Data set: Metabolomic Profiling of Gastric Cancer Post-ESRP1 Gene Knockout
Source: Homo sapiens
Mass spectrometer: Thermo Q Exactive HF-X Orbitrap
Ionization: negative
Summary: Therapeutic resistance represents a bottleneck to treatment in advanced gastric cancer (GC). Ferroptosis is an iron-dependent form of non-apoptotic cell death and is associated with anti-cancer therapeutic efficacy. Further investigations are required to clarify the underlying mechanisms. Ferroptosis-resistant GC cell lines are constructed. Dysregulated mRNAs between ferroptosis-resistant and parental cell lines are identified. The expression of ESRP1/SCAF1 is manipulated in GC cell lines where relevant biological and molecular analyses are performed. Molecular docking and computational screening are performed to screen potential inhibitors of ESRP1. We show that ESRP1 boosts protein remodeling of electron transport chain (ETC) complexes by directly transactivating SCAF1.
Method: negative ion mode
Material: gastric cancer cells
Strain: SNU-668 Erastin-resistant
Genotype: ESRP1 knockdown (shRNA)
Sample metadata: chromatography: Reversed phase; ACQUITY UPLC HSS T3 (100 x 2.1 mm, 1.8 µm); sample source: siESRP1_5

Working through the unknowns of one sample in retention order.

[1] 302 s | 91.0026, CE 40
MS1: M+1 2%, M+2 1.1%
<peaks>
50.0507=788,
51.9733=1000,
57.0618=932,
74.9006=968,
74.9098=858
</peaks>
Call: Likely inorganic or metal-containing ion.

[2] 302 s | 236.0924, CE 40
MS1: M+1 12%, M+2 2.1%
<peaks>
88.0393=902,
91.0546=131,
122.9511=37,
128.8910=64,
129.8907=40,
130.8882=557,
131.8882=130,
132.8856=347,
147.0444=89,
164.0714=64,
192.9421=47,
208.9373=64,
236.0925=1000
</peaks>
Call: [M-H]- of C12H15NO4; a weak lead is N-lactoyl-phenylalanine, CC(O)C(=O)NC(Cc1ccccc1)C(=O)O or something close to it.

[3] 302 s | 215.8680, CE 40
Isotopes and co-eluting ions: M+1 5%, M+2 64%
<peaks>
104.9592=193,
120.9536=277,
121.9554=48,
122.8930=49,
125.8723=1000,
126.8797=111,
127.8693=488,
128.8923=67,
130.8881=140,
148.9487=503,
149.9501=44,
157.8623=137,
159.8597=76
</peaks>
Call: Likely inorganic or metal-containing ion.

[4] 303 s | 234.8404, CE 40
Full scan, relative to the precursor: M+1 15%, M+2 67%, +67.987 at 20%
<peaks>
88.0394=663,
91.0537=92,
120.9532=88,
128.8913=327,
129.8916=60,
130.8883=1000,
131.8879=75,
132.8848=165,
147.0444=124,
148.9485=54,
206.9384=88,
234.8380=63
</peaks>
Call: Likely inorganic or metal-containing ion.

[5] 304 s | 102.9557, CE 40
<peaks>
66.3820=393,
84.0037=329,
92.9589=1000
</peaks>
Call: Likely inorganic or metal-containing ion. This scan alone may not settle the call.

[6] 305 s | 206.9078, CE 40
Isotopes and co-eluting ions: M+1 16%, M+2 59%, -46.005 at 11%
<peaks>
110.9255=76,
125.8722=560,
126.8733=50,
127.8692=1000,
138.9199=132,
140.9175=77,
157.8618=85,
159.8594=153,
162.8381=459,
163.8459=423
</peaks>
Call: Likely inorganic or metal-containing ion.

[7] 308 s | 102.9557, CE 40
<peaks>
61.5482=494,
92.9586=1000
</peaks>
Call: Likely inorganic or metal-containing ion. This scan alone may not settle the call.

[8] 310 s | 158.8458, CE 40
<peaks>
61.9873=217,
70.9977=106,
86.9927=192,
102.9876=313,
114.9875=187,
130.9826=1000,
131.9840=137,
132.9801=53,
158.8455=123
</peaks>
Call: Likely inorganic or metal-containing ion. This scan alone may not settle the call. The spectrum may be mixed.

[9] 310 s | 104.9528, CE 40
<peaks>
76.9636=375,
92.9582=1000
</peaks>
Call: Likely inorganic or metal-containing ion. This scan alone may not settle the call.

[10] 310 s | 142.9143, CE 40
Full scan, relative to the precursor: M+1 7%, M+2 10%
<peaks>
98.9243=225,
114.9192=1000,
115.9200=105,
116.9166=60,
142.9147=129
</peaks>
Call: Likely inorganic or metal-containing ion.

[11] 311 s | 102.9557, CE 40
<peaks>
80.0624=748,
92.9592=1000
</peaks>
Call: Likely inorganic or metal-containing ion. This scan alone may not settle the call.

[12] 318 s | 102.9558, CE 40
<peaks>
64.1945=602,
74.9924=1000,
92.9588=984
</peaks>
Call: Likely inorganic or metal-containing ion. This scan alone may not settle the call.

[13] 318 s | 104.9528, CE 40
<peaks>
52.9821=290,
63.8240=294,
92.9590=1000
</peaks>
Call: Likely inorganic or metal-containing ion. This scan alone may not settle the call.

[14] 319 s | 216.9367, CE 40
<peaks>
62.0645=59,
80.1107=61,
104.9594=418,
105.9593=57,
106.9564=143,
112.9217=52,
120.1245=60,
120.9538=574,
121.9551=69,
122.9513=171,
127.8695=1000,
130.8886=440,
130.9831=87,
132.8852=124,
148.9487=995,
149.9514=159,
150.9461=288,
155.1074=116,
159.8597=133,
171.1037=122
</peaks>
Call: Likely inorganic or metal-containing ion.

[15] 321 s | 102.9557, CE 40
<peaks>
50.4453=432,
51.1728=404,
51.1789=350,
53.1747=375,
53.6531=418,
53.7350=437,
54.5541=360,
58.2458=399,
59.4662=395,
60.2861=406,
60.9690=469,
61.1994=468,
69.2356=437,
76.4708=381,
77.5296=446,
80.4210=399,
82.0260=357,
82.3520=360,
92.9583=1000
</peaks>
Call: Likely inorganic or metal-containing ion. This scan alone may not settle the call.
